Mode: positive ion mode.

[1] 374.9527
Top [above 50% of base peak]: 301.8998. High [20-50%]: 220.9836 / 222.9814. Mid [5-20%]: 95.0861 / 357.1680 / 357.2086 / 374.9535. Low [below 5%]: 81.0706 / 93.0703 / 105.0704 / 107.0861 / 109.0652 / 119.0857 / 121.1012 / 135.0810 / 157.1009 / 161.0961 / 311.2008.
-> Tentative composition C13H15Br2N2O+. What was isolated is the M+2 isotope of that ion. Observed at 537 s.

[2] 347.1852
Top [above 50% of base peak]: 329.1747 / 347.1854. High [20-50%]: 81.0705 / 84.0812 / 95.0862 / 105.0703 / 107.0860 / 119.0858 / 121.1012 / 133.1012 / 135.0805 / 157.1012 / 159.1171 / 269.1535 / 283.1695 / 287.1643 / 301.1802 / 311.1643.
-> Neutral losses: H2O to 329.1747, 2 H2O to 311.1643, CH2O2 to 301.1802, CH2O2 + H2O to 283.1695. Small ions: 159.1171 C12H15+, 157.1012 C12H13+, 135.0805 C9H11O+, 119.0858 C9H11+, 107.0860 C8H11+, 105.0703 C8H9+, 95.0862 C7H11+, 84.0812 C5H10N+, 81.0705 C6H9+. Possible markers: 84.0812 (lysine or pipecolate immonium). Formula: undetermined. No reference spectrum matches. Observed at 517 s.

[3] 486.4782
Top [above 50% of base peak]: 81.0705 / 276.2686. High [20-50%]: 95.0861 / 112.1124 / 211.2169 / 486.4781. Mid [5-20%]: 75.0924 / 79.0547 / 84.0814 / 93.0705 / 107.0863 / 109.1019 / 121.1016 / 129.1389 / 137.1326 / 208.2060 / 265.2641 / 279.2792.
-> C32H60N3+; most likely C32H59N3 as [M+H]+. No structure assigned. Confidence 0.77. Observed at 535 s.
Peak formulas, by exact mass: m/z 75.0924 C3H11N2+ | m/z 79.0547 C6H7+ | m/z 81.0705 C6H9+ | m/z 84.0814 C5H10N+ | m/z 93.0705 C7H9+ | m/z 95.0861 C7H11+ | m/z 107.0863 C8H11+ | m/z 109.1019 C8H13+ | m/z 112.1124 C7H14N+ | m/z 129.1389 C7H17N2+ | m/z 137.1326 C10H17+ | m/z 208.2060 C14H26N+ | m/z 211.2169 C13H27N2+ | m/z 265.2641 C17H33N2+ | m/z 276.2686 C19H34N+ | m/z 486.4781 C32H60N3+ (precursor)
Structure candidates for C32H59N3 [M+H]+, most likely first: CC(C)=CCCC(C)=CCCC(C)=CCNCCCCNCCCNCC=C(C)CCC=C(C)C (in silico): 0.07 | CC(C)=CCCC(C)=CCCC(C)=CCNCCCCN(CC=C(C)CCC=C(C)C)CCCN (in silico): 0.03 | something else: 0.90

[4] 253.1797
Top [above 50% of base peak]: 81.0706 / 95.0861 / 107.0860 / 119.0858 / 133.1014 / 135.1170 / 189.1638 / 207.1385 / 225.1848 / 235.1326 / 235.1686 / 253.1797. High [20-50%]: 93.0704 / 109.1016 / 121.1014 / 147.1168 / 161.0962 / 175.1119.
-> C15H25O3+; most likely C15H24O3 as [M+H]+. No structure assigned. Confidence 0.84. Observed at 521 s.
Peak formulas, by exact mass: m/z 81.0706 C6H9+ (loss of C9H16O3) | m/z 93.0704 C7H9+ (loss of C8H16O3) | m/z 95.0861 C7H11+ (loss of C8H14O3) | m/z 107.0860 C8H11+ (loss of C7H14O3) | m/z 109.1016 C8H13+ (loss of C7H12O3) | m/z 119.0858 C9H11+ (loss of C6H14O3) | m/z 135.1170 C10H15+ (loss of C5H10O3) | m/z 147.1168 C11H15+ (loss of C4H10O3) | m/z 175.1119 C12H15O+ (loss of C3H10O2) | m/z 189.1638 C14H21+ (loss of CH2O2 + H2O) | m/z 207.1385 C13H19O2+ (loss of C2H6O) | m/z 225.1848 C14H25O2+ (loss of CO) | m/z 253.1797 C15H25O3+ (precursor)

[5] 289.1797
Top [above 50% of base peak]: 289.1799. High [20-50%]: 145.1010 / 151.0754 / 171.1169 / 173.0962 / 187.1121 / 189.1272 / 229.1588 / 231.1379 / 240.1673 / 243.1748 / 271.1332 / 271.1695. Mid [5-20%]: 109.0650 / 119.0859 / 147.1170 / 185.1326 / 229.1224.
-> Ion formula C18H25O3+; adduct and structure open. Confidence 0.99. Observed at 534 s.
Peak formulas, by exact mass: m/z 109.0650 C7H9O+ (loss of C11H16O2) | m/z 119.0859 C9H11+ (loss of C9H14O3) | m/z 147.1170 C11H15+ (loss of C7H10O3) | m/z 151.0754 C9H11O2+ (loss of C9H14O) | m/z 171.1169 C13H15+ (loss of C5H10O3) | m/z 173.0962 C12H13O+ (loss of C6H12O2) | m/z 185.1326 C14H17+ (loss of C4H8O3) | m/z 187.1121 C13H15O+ (loss of C5H10O2) | m/z 189.1272 C13H17O+ (loss of C5H8O2) | m/z 229.1224 C15H17O2+ (loss of C3H8O) | m/z 229.1588 C16H21O+ (loss of C2H4O2) | m/z 231.1379 C15H19O2+ (loss of C3H6O) | m/z 243.1748 C17H23O+ (loss of CH2O2) | m/z 271.1695 C18H23O2+ (loss of H2O) | m/z 289.1799 C18H25O3+ (precursor)

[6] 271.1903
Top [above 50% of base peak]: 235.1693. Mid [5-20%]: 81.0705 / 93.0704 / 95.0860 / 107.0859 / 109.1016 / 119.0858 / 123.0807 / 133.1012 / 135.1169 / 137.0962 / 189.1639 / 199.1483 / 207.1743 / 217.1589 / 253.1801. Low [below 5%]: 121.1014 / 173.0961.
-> A weak lead: FA 15:2;O2, C15H26O4, [M+H]+. Confidence 0.59. Observed at 537 s.
Peak formulas, by exact mass: m/z 81.0705 C6H9+ (loss of C9H18O4) | m/z 93.0704 C7H9+ (loss of C8H18O4) | m/z 95.0860 C7H11+ (loss of C8H16O4) | m/z 107.0859 C8H11+ (loss of C7H16O4) | m/z 109.1016 C8H13+ (loss of C7H14O4) | m/z 119.0858 C9H11+ (loss of C6H16O4) | m/z 123.0807 C8H11O+ (loss of C7H16O3) | m/z 135.1169 C10H15+ (loss of C5H12O4) | m/z 137.0962 C9H13O+ (loss of C6H14O3) | m/z 173.0961 C12H13O+ (loss of C3H14O3) | m/z 189.1639 C14H21+ (loss of CH6O4) | m/z 199.1483 C15H19+ (loss of H8O4) | m/z 207.1743 C14H23O+ (loss of CH2O2 + H2O) | m/z 217.1589 C15H21O+ (loss of 3 H2O) | m/z 235.1693 C15H23O2+ (loss of 2 H2O) | m/z 253.1801 C15H25O3+ (loss of H2O)

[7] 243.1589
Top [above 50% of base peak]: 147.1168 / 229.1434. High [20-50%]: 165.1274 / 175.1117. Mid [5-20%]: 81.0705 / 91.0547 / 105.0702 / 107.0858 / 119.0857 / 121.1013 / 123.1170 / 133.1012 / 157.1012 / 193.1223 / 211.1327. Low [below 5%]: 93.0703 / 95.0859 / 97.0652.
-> A weak lead: FA 12:2;O2 methyl ester, C13H22O4, [M+H]+. Confidence 0.55. Observed at 534 s.
Peak formulas, by exact mass: m/z 81.0705 C6H9+ (loss of C7H14O4) | m/z 91.0547 C7H7+ (loss of C6H16O4) | m/z 93.0703 C7H9+ (loss of C6H14O4) | m/z 97.0652 C6H9O+ (loss of C7H14O3) | m/z 105.0702 C8H9+ (loss of C5H14O4) | m/z 107.0858 C8H11+ (loss of C5H12O4) | m/z 119.0857 C9H11+ (loss of C4H12O4) | m/z 123.1170 C9H15+ (loss of C4H8O4) | m/z 147.1168 C11H15+ (loss of C2H8O4) | m/z 157.1012 C12H13+ (loss of CH10O4) | m/z 165.1274 C11H17O+ (loss of C2H6O3) | m/z 175.1117 C12H15O+ (loss of CH8O3) | m/z 193.1223 C12H17O2+ (loss of CH6O2) | m/z 211.1327 C12H19O3+ (loss of CH4O) | m/z 229.1434 C12H21O4+ (loss of CH2)

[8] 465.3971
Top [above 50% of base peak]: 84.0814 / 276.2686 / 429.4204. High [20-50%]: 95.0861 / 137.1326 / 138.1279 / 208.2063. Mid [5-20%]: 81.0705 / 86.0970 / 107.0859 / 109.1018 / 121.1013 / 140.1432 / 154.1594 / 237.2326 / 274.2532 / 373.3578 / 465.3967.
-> Small ions: 154.1594 C10H20N+, 138.1279 C9H16N+, 137.1326 C10H17+, 109.1018 C8H13+, 107.0859 C8H11+, 95.0861 C7H11+, 86.0970 C5H12N+, 84.0814 C5H10N+, 81.0705 C6H9+. Possible markers: 84.0814 (lysine or pipecolate immonium). Formula: undetermined. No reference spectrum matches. Observed at 538 s.

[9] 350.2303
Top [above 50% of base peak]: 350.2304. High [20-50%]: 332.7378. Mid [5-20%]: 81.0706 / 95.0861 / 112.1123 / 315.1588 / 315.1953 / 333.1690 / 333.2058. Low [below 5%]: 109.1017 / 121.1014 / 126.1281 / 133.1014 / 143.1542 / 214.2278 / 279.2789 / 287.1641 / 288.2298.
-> Ion formula C18H33NNaO4+; adduct and structure open. This ion alone may not settle the call. Observed at 534 s.

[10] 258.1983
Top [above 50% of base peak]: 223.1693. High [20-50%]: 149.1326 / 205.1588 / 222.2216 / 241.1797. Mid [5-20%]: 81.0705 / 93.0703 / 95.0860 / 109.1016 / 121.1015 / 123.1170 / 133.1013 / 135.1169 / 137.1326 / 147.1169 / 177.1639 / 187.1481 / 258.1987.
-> Neutral losses: HCl to 222.2216. Small ions: 149.1326 C11H17+, 147.1169 C11H15+, 137.1326 C10H17+, 135.1169 C10H15+, 123.1170 C9H15+, 109.1016 C8H13+, 95.0860 C7H11+, 93.0703 C7H9+, 81.0705 C6H9+. Formula: undetermined. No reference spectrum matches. Observed at 527 s.

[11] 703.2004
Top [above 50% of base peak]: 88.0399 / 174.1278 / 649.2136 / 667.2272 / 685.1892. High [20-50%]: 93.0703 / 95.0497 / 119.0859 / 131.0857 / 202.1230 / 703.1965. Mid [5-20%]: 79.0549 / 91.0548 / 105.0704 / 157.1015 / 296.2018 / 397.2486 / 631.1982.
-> Neutral losses: HCl to 667.2272. Small ions: 174.1278 C12H16N+, 157.1015 C12H13+, 131.0857 C10H11+, 119.0859 C9H11+, 105.0704 C8H9+, 95.0497 C6H7O+, 93.0703 C7H9+, 91.0548 C7H7+, 88.0399 C3H6NO2+, 79.0549 C6H7+. Formula: undetermined. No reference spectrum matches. Observed at 519 s.

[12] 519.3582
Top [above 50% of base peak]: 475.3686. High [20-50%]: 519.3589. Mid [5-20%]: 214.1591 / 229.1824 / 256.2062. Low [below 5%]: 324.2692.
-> C33H47N2O3+; most likely C33H46N2O3 as [M+H]+. No structure assigned. Confidence 0.72. Observed at 526 s.
Peak formulas, by exact mass: m/z 214.1591 C15H20N+ | m/z 256.2062 C18H26N+ | m/z 475.3686 C32H47N2O+ (loss of CO2) | m/z 519.3589 C33H47N2O3+ (precursor)

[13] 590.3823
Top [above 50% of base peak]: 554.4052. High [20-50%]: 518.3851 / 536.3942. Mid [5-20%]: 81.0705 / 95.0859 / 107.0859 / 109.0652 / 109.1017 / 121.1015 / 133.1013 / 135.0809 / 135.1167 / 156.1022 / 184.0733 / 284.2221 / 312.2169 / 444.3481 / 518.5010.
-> Tentative composition C30H57NO8P+. The call may need more than this one scan. Observed at 522 s.

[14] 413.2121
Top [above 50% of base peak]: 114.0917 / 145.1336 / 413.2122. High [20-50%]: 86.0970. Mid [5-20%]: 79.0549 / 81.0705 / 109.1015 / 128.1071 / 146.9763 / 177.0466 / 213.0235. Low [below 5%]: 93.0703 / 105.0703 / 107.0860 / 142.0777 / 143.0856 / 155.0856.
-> Small ions: 145.1336 C7H17N2O+, 128.1071 C7H14NO+, 114.0917 C6H12NO+, 109.1015 C8H13+, 86.0970 C5H12N+, 81.0705 C6H9+, 79.0549 C6H7+. Possible markers: 86.0970 (leucine or isoleucine immonium). Candidate ion formulas, none certain: C22H35Cl2N2O+ (score 0.08, explains 94%). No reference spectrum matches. Observed at 529 s.

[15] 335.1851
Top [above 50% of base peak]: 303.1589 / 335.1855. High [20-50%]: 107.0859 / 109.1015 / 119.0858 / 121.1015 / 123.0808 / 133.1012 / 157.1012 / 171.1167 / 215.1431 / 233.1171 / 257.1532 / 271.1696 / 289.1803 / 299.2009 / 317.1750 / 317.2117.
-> Ion formula C19H27O5+; adduct and structure open. Confidence 1.00. Observed at 522 s.
Peak formulas, by exact mass: m/z 107.0859 C8H11+ | m/z 109.1015 C8H13+ | m/z 119.0858 C9H11+ | m/z 123.0808 C8H11O+ | m/z 157.1012 C12H13+ (loss of C7H14O5) | m/z 171.1167 C13H15+ (loss of C6H12O5) | m/z 215.1431 C15H19O+ (loss of C4H8O4) | m/z 233.1171 C14H17O3+ (loss of C5H10O2) | m/z 271.1696 C18H23O2+ (loss of CH2O2 + H2O) | m/z 289.1803 C18H25O3+ (loss of CH2O2) | m/z 317.1750 C19H25O4+ (loss of H2O) | m/z 335.1855 C19H27O5+ (precursor)

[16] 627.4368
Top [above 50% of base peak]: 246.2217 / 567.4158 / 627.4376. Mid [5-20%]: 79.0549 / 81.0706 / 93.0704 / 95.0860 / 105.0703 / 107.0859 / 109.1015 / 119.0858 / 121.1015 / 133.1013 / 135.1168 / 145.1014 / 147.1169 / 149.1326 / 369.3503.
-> Candidate ion formulas, none certain: C37H59N2O6+ (score 0.66, explains 96%). If C37H59N2O6+: assigned ions: 567.4158 C35H55N2O4+, 246.2217 C17H28N+, 149.1326 C11H17+, 147.1169 C11H15+, 135.1168 C10H15+, 119.0858 C9H11+, 109.1015 C8H13+, 107.0859 C8H11+, 105.0703 C8H9+, 95.0860 C7H11+, 93.0704 C7H9+, 81.0706 C6H9+, 79.0549 C6H7+. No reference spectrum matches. Observed at 519 s.

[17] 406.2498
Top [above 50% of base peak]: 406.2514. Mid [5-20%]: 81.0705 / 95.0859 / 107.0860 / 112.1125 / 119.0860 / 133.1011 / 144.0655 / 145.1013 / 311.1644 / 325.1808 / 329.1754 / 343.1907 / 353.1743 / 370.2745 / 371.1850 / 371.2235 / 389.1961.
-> Neutral losses: HCl to 370.2745. Small ions: 144.0655 C6H10NO3+, 119.0860 C9H11+, 112.1125 C7H14N+, 107.0860 C8H11+, 95.0859 C7H11+, 81.0705 C6H9+. Formula: undetermined. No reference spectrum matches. Observed at 535 s.

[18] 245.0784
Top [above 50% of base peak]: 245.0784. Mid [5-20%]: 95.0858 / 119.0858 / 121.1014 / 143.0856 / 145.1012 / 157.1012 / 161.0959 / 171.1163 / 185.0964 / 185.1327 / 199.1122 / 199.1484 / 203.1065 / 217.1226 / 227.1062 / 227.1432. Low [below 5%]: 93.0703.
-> C12H14NaO4+; most likely C12H14O4 as [M+Na]+. No structure assigned. Confidence 0.89. Observed at 533 s.
Peak formulas, by exact mass: m/z 93.0703 C7H9+ (loss of C5H5NaO4) | m/z 95.0858 C7H11+ (loss of C5H3NaO4) | m/z 119.0858 C9H11+ (loss of C3H3NaO4) | m/z 143.0856 C11H11+ (loss of CH3NaO4) | m/z 161.0959 C11H13O+ (loss of CHNaO3) | m/z 245.0784 C12H14NaO4+ (precursor)

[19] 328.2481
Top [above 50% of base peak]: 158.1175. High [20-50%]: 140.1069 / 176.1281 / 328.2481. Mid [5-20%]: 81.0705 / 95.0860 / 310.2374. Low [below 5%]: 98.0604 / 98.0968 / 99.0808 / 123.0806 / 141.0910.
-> [M+H]+ of C18H33NO4; probably CC(C)CC1NC(=O)CCCCCCCC(C)OC(=O)CC1O or a near isomer. Confidence 0.77. Observed at 533 s.
Peak formulas, by exact mass: m/z 81.0705 C6H9+ | m/z 95.0860 C7H11+ | m/z 99.0808 C6H11O+ | m/z 123.0806 C8H11O+ | m/z 140.1069 C8H14NO+ (loss of C10H20O3) | m/z 141.0910 C8H13O2+ (loss of C10H21NO2) | m/z 158.1175 C8H16NO2+ (loss of C10H18O2) | m/z 176.1281 C8H18NO3+ (loss of C10H16O) | m/z 328.2481 C18H34NO4+ (precursor)
Structure candidates for C18H33NO4 [M+H]+, most likely first: CC(C)CC1NC(=O)CCCCCCCC(C)OC(=O)CC1O: 0.32 | something else: 0.68

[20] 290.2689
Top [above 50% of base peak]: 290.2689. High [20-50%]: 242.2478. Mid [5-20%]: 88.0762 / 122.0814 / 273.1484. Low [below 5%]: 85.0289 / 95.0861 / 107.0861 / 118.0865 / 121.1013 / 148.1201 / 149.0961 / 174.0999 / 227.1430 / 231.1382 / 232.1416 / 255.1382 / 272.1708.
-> Tentative composition C16H36NO3+. Confidence 0.87. Observed at 532 s.
Peak formulas, by exact mass: m/z 85.0289 C4H5O2+ | m/z 88.0762 C4H10NO+ | m/z 95.0861 C7H11+ (loss of C9H25NO3) | m/z 107.0861 C8H11+ (loss of C8H25NO3) | m/z 118.0865 C5H12NO2+ (loss of C11H24O) | m/z 122.0814 C4H12NO3+ (loss of C12H24) | m/z 242.2478 C15H32NO+ (loss of CH4O2) | m/z 290.2689 C16H36NO3+ (precursor)
Structure candidates, most likely first: 16-hydroxypalmitic acid, O=C(O)CCCCCCCCCCCCCCCO as [M+NH4]+: 0.10 | N,N-bis(2-hydroxyethyl)dodecan-1-amine oxide, CCCCCCCCCCCC[N+]([O-])(CCO)CCO as [M+H]+: 0.04 | something else: 0.86

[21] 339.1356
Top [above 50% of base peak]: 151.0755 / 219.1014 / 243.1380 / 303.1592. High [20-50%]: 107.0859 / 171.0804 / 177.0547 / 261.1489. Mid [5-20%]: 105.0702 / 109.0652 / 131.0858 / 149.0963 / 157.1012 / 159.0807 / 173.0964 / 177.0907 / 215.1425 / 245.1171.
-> Tentative composition C18H24ClO4+. This ion alone may not settle the call. Confidence 0.75. Observed at 528 s.
Peak formulas, by exact mass: m/z 105.0702 C8H9+ | m/z 107.0859 C8H11+ | m/z 109.0652 C7H9O+ | m/z 131.0858 C10H11+ | m/z 149.0963 C10H13O+ (loss of C8H11ClO3) | m/z 151.0755 C9H11O2+ (loss of C9H13ClO2) | m/z 157.1012 C12H13+ (loss of C6H11ClO4) | m/z 159.0807 C11H11O+ (loss of C7H13ClO3) | m/z 171.0804 C12H11O+ (loss of C6H13ClO3) | m/z 173.0964 C12H13O+ (loss of C6H11ClO3) | m/z 177.0547 C10H9O3+ (loss of C8H15ClO) | m/z 177.0907 C11H13O2+ (loss of C7H11ClO2) | m/z 219.1014 C13H15O3+ (loss of C5H9ClO) | m/z 243.1380 C16H19O2+ (loss of C2H5ClO2) | m/z 245.1171 C15H17O3+ (loss of C3H7ClO) | m/z 261.1489 C16H21O3+ (loss of C2H3ClO) | m/z 303.1592 C18H23O4+ (loss of HCl)

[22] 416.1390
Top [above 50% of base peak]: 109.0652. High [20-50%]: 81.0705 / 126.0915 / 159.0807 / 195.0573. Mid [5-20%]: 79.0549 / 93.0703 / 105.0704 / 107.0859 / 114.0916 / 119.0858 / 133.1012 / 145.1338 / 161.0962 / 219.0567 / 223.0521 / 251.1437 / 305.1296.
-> Tentative composition C20H28Cl2NO4+. Confidence 0.62. Observed at 531 s.
Peak formulas, by exact mass: m/z 79.0549 C6H7+ | m/z 81.0705 C6H9+ | m/z 93.0703 C7H9+ | m/z 105.0704 C8H9+ | m/z 107.0859 C8H11+ | m/z 109.0652 C7H9O+ | m/z 114.0916 C6H12NO+ | m/z 119.0858 C9H11+ | m/z 126.0915 C7H12NO+ | m/z 159.0807 C11H11O+ | m/z 161.0962 C11H13O+ | m/z 195.0573 C11H12ClO+ | m/z 223.0521 C12H12ClO2+ (loss of C8H16ClNO2) | m/z 251.1437 C18H19O+ (loss of C2H9Cl2NO3)

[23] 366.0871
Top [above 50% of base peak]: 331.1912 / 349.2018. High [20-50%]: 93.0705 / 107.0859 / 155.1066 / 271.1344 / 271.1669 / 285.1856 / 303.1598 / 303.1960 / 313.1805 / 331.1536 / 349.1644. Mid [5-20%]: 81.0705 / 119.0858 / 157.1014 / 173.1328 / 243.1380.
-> Small ions: 157.1014 C12H13+, 119.0858 C9H11+, 107.0859 C8H11+, 93.0705 C7H9+, 81.0705 C6H9+. Formula: undetermined. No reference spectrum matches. Observed at 524 s.

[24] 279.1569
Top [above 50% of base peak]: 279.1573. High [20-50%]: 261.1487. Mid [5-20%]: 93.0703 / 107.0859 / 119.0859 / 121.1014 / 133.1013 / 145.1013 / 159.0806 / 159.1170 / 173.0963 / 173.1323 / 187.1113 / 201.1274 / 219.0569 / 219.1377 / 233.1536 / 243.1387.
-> Tentative composition C14H24NaO4+. A better scan would help confirm this. Confidence 0.72. Observed at 517 s.
Peak formulas, by exact mass: m/z 93.0703 C7H9+ (loss of C7H15NaO4) | m/z 107.0859 C8H11+ (loss of C6H13NaO4) | m/z 119.0859 C9H11+ (loss of C5H13NaO4) | m/z 159.0806 C11H11O+ (loss of C3H13NaO3) | m/z 159.1170 C12H15+ (loss of C2H9NaO4) | m/z 173.0963 C12H13O+ (loss of C2H11NaO3) | m/z 173.1323 C13H17+ (loss of CH7NaO4) | m/z 187.1113 C13H15O+ (loss of CH9NaO3) | m/z 201.1274 C14H17O+ (loss of H7NaO3) | m/z 219.1377 C14H19O2+ (loss of H5NaO2) | m/z 279.1573 C14H24NaO4+ (precursor)

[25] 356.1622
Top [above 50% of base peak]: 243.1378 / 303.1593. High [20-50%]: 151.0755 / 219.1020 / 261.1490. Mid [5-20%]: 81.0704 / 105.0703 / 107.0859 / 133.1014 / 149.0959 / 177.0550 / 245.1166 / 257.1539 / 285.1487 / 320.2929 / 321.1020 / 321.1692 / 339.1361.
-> Tentative composition C18H27ClNO4+. Confidence 0.76. Observed at 529 s.
Peak formulas, by exact mass: m/z 81.0704 C6H9+ | m/z 105.0703 C8H9+ | m/z 107.0859 C8H11+ | m/z 149.0959 C10H13O+ | m/z 151.0755 C9H11O2+ | m/z 177.0550 C10H9O3+ (loss of C8H18ClNO) | m/z 219.1020 C13H15O3+ (loss of C5H12ClNO) | m/z 243.1378 C16H19O2+ (loss of C2H8ClNO2) | m/z 257.1539 C17H21O2+ (loss of CH6ClNO2) | m/z 261.1490 C16H21O3+ (loss of C2H6ClNO) | m/z 339.1361 C18H24ClO4+ (loss of NH3)

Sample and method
Source given for the study: environmental samples
Instrument: Q Exactive
Preparation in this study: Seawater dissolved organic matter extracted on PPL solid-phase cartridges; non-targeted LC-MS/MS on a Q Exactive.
Extract: PPL solid-phase extraction
Setting: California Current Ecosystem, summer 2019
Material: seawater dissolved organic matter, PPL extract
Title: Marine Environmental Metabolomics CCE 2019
